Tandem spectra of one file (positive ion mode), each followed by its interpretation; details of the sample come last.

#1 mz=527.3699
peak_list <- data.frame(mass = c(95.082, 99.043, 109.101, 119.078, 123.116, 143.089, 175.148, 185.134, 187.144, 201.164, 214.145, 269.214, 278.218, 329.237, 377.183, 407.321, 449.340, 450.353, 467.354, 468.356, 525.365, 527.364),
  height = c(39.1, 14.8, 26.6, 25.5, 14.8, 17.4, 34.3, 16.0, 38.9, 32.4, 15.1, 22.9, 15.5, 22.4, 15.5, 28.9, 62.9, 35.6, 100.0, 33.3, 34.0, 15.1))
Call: Best ion formula, uncertain: C33H51O5+. Elutes at 7.9 min.

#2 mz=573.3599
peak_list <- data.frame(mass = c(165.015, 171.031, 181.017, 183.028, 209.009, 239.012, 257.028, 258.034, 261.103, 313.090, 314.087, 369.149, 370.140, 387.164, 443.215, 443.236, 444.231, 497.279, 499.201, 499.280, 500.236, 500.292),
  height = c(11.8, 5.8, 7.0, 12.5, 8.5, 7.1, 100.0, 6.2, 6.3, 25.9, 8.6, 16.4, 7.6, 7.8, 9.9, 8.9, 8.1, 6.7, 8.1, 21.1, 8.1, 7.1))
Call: Best ion formula, uncertain: C30H53O10+. This scan alone may not settle the call. (p = 0.72). Elutes at 8.0 min.
Peaks: 171.031: C7H7O5+ | 183.028: C8H7O5+ | 209.009: C9H5O6+ | 257.028: C10H9O8+ | 313.090: C14H17O8+ | 387.164: C18H27O9+

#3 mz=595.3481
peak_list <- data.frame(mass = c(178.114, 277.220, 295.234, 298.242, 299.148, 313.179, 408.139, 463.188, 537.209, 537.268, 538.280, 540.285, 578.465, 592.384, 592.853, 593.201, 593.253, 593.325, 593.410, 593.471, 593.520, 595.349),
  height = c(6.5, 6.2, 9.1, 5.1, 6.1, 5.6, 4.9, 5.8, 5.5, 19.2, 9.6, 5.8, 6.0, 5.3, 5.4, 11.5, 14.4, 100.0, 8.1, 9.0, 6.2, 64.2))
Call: Best ion formula, uncertain: C30H52NaO10+. This ion alone may not settle the call. Elutes at 8.0 min.

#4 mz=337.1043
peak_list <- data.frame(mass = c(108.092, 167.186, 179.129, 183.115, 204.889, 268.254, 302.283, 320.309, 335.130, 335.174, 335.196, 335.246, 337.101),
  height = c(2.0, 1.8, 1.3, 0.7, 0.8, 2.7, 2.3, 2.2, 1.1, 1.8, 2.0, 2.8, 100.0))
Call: Best ion formula, uncertain: C18H18NaO5+. This ion alone may not settle the call. Elutes at 8.1 min.

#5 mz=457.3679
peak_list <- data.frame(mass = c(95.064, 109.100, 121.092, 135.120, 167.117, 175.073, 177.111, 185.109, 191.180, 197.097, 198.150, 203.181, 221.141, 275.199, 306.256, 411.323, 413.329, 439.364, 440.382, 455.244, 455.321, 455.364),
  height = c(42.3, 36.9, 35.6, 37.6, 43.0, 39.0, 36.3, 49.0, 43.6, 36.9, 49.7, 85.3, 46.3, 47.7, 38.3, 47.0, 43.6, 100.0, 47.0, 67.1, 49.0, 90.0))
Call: Best ion formula, uncertain: C30H49O3+. Some main peaks are unassigned, so the spectrum may be mixed. Elutes at 8.1 min.

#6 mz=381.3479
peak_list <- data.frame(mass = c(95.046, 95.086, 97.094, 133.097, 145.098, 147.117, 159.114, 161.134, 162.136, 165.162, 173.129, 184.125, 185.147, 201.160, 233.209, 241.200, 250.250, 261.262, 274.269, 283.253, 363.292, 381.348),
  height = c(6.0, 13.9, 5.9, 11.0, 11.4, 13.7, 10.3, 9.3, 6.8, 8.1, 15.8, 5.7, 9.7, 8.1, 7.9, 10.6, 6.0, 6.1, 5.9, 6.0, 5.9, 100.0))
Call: Best ion formula, uncertain: C28H45+. This scan alone may not settle the call. Elutes at 8.1 min.

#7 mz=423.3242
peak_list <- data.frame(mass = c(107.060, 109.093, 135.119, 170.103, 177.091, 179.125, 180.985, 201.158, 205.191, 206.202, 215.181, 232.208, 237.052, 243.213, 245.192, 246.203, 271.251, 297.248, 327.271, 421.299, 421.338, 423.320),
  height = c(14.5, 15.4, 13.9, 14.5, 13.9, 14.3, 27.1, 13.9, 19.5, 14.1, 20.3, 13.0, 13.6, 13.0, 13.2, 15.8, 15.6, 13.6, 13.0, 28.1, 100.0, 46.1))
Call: Best ion formula, uncertain: C27H44NaO2+. This ion alone may not settle the call. Some main peaks are unassigned, so the spectrum may be mixed. Elutes at 8.1 min.

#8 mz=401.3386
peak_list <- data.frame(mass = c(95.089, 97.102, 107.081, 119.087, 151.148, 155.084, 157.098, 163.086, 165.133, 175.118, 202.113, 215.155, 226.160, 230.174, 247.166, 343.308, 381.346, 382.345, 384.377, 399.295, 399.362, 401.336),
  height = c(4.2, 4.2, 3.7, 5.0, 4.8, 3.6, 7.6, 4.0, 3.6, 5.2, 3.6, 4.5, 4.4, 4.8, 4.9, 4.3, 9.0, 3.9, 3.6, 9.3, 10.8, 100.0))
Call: Best ion formula, uncertain: C27H45O2+. This scan alone may not settle the call. Elutes at 8.1 min.

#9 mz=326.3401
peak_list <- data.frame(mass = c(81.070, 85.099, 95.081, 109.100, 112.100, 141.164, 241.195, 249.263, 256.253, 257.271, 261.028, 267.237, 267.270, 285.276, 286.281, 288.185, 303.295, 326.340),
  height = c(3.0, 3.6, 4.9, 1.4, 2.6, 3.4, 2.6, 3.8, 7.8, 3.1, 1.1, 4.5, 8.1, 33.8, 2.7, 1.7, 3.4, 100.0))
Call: Mass differences fit C3H9N to 267.270. By mass alone: 141.164 C10H21+. Elutes at 8.2 min.

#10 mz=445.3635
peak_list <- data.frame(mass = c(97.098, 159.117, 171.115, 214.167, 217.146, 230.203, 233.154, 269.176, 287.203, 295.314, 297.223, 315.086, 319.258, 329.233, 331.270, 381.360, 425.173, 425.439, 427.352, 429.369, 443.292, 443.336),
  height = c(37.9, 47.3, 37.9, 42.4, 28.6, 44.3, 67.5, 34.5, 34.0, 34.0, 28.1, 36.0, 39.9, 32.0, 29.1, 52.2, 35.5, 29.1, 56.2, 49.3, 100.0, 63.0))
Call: Best ion formula, uncertain: C29H49O3+. This scan alone may not settle the call. Some main peaks are unassigned, so the spectrum may be mixed. Elutes at 8.3 min.

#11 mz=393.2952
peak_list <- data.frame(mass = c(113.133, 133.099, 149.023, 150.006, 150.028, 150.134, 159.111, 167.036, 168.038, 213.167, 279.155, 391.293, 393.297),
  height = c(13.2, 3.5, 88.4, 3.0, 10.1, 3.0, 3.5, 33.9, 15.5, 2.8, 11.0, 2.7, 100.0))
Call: Best ion formula, uncertain: C22H42NaO4+. This scan alone may not settle the call. Elutes at 8.4 min.

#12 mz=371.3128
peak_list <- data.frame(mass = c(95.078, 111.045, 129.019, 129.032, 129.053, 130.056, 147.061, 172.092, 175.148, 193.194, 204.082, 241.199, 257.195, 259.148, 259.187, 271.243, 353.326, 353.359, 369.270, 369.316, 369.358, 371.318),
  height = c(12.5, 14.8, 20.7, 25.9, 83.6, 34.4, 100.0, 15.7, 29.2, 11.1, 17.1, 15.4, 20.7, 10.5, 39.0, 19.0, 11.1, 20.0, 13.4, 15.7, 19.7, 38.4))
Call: Best ion formula, uncertain: C22H43O4+. This scan alone may not settle the call. Some main peaks are unassigned, so the spectrum may be mixed. Elutes at 8.4 min.

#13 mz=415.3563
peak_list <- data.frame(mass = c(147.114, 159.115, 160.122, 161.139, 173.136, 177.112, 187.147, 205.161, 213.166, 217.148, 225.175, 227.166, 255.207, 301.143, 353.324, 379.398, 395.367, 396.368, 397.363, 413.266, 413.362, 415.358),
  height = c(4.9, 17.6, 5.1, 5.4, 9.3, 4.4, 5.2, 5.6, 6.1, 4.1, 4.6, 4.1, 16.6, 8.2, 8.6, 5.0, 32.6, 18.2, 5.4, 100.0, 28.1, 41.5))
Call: Best ion formula, uncertain: C28H47O2+. This spectrum alone may not be enough to confirm it. Some main peaks are unassigned, so the spectrum may be mixed. Elutes at 8.4 min.

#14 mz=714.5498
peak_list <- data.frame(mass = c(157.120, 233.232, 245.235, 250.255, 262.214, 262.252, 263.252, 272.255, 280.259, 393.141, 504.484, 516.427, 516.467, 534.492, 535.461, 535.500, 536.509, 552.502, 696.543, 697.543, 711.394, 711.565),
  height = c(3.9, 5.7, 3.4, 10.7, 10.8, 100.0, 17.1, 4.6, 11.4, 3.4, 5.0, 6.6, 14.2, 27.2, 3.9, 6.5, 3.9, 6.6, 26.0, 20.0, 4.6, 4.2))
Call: A weak lead: HexCer 34:2;O3, C40H75NO9, [M+H]+. (p = 0.56). Elutes at 8.5 min.
Peaks: 250.255: C17H32N+ | 262.252: C18H32N+ | 516.427: C29H58NO6+ | 516.467: C30H62NO5+ | 534.492: C34H64NO3+ | 552.502: C34H66NO4+ | 696.543: C40H74NO8+ (H2O lost)

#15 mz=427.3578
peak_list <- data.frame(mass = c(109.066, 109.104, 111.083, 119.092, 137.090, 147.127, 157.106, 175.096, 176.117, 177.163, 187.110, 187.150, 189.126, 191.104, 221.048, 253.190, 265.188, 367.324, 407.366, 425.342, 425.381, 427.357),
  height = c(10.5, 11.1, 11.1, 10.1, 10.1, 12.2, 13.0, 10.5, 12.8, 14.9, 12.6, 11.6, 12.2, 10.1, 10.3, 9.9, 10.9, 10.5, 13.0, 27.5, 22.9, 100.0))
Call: Best ion formula, uncertain: C29H47O2+. Elutes at 8.5 min.

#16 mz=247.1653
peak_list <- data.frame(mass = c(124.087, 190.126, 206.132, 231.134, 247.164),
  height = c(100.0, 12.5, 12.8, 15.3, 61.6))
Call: Ion formula C12H19N6+; adduct and structure open. This scan alone may not settle the call. (p = 0.96). Elutes at 8.5 min.
Peaks: 124.087: C6H10N3+ | 231.134: C11H15N6+ (CH4 lost) | 247.164: precursor

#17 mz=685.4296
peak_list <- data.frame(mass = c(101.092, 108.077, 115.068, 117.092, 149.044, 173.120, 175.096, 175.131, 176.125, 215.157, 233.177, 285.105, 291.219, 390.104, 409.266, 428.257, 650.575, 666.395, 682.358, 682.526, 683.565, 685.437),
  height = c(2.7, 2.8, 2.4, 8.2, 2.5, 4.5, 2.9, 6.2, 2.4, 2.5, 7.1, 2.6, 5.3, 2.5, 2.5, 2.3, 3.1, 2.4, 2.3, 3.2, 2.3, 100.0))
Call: Best ion formula, uncertain: C42H63NaO4P+. This ion alone may not settle the call. Elutes at 8.7 min.

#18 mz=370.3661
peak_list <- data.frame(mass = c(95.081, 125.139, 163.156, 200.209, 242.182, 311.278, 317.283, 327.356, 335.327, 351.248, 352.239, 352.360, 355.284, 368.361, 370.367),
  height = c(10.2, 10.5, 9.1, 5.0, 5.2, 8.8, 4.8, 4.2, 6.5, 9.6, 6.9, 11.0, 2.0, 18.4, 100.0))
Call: Best ion formula, uncertain: C23H48NO2+. This scan alone may not settle the call. Elutes at 8.7 min.

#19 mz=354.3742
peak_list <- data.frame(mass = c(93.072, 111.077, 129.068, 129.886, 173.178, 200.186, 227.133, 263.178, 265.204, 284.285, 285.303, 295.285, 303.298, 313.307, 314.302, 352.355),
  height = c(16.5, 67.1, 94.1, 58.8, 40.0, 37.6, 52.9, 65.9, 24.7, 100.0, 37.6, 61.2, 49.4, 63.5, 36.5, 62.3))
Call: By mass alone: 93.072 C7H9+. Elutes at 8.7 min.

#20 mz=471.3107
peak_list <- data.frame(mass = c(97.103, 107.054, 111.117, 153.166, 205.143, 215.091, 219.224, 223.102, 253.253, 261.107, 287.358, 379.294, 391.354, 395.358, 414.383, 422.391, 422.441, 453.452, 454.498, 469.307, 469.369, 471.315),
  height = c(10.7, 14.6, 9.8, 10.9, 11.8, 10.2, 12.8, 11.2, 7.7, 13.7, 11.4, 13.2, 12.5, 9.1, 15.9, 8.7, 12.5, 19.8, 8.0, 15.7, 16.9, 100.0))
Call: Mass differences fit SO3 to 391.354. By mass alone: 111.117 C8H15+, 97.103 C7H13+. Elutes at 8.7 min.

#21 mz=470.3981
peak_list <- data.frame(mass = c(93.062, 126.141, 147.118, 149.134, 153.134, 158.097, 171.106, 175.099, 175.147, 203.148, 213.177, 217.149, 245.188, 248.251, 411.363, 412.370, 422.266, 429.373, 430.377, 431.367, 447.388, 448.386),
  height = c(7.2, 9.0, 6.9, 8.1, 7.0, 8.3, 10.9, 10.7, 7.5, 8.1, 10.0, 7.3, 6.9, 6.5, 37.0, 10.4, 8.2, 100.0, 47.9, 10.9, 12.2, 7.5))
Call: Tentative formulas, best first: C31H52NO2+ (score 0.49, explains 64%). By mass alone: 149.134 C11H17+. Elutes at 8.8 min.

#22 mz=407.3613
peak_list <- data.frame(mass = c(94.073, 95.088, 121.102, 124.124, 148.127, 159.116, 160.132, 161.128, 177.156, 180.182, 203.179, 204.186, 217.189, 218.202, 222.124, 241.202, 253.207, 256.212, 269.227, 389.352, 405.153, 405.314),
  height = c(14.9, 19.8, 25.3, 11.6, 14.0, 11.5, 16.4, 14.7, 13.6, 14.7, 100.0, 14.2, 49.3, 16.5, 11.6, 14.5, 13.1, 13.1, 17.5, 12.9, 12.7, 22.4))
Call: Best ion formula, uncertain: C30H47+. This scan alone may not settle the call. Elutes at 8.9 min.

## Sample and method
Source given for the study: environmental samples
Instrument: maXis
This injection: treatment: cadaver decomposition; method: reverse phase C18, positive ESI, maXis II; setting: temperate forest facility; material: soil swab near human cadaver
Dataset: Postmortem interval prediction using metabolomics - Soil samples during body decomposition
